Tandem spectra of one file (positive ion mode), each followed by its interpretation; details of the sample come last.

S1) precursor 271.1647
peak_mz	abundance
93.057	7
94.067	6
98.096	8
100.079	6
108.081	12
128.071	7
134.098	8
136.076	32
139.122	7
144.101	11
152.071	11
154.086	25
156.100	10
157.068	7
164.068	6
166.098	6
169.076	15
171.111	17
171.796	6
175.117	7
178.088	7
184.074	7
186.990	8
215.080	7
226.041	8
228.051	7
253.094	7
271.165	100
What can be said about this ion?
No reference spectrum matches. No formula scored well. Mass differences fit C5H8O4 to 139.122. By mass alone: 98.096 C6H12N+, 94.067 C6H8N+. Elutes at 2.2 min.

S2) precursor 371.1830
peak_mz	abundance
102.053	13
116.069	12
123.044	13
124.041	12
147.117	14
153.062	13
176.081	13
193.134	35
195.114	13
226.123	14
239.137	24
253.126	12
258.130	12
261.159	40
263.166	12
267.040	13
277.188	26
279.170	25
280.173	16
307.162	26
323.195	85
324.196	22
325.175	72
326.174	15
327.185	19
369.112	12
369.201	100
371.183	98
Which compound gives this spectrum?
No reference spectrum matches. No formula scored well. Mass differences fit CH2O2 to 325.175, C5H8O4 to 239.137. Elutes at 2.4 min.

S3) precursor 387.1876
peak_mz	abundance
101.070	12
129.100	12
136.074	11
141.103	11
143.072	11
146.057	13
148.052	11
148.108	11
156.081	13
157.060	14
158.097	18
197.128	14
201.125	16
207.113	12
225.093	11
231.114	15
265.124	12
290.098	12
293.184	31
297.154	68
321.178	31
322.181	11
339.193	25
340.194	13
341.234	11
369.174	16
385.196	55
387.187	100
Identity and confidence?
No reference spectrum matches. No formula scored well. Mass differences fit H2O to 369.174. By mass alone: 101.070 C4H9N2O+. Elutes at 2.4 min.

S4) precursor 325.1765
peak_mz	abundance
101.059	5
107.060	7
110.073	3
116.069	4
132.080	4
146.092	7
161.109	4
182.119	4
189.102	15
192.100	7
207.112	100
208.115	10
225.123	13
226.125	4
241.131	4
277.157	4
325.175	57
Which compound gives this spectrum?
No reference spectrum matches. Tentative formulas, best first: C16H25N2O5+, score 0.13. Elutes at 2.4 min.

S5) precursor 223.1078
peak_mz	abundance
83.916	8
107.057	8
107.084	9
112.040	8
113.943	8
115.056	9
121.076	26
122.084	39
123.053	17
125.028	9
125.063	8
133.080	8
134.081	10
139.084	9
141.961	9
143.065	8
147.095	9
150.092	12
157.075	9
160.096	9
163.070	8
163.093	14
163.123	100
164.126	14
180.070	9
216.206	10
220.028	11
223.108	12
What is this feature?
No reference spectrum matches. Tentative formulas, best first: C11H15N2O3+, score 0.17. By mass alone: 134.081 C5H12NO3+. Elutes at 2.2 min.

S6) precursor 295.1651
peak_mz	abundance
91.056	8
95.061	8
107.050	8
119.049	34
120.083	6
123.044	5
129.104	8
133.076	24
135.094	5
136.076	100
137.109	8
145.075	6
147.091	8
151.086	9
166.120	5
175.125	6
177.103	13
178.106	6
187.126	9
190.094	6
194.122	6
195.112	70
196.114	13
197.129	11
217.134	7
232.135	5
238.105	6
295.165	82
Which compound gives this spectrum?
Tentatively H-Tyr-Ile-OH, CCC(C)C(NC(=O)C(N)Cc1ccc(O)cc1)C(=O)O or a related isomer (C15H22N2O4, [M+H]+). Likely class: Carboxylic acids and derivatives. Elutes at 2.3 min.
Peaks: 295.165: C15H23N2O4+ precursor; 232.135: C14H18NO2+; 217.134: C13H17N2O+; 197.129: C10H17N2O2+; 195.112: C10H15N2O2+; 187.126: C12H15N2+; 177.103: C10H13N2O+; 175.125: C11H15N2+; 151.086: C8H11N2O+; 147.091: C9H11N2+; 137.109: C8H13N2+; 136.076: C8H10NO+; 135.094: C8H11N2+; 133.076: C8H9N2+; 129.104: C6H13N2O+; 123.044: C7H7O2+; 120.083: C8H10N+; 119.049: C8H7O+; 107.050: C7H7O+; 95.061: C5H7N2+; 91.056: C7H7+

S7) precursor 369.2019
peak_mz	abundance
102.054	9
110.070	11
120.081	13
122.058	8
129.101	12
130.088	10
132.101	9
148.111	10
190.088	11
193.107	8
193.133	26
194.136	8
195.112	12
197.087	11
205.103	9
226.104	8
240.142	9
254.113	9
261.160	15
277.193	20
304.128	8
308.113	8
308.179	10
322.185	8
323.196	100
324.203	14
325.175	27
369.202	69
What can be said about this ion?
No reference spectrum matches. No formula scored well. Mass differences fit CH2O2 to 323.196. By mass alone: 102.054 C4H8NO2+. Elutes at 2.4 min.

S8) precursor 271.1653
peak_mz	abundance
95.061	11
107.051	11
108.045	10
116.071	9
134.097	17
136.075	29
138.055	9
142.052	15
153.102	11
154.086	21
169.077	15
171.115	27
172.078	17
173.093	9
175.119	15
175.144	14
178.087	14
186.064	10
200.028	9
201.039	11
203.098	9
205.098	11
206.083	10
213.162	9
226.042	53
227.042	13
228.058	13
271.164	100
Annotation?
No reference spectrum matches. No formula scored well. By mass alone: 116.071 C5H10NO2+. Elutes at 2.4 min.

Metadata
Organisms in the study include: Homo sapiens, Rattus norvegicus
MS platform: maXis
Preparation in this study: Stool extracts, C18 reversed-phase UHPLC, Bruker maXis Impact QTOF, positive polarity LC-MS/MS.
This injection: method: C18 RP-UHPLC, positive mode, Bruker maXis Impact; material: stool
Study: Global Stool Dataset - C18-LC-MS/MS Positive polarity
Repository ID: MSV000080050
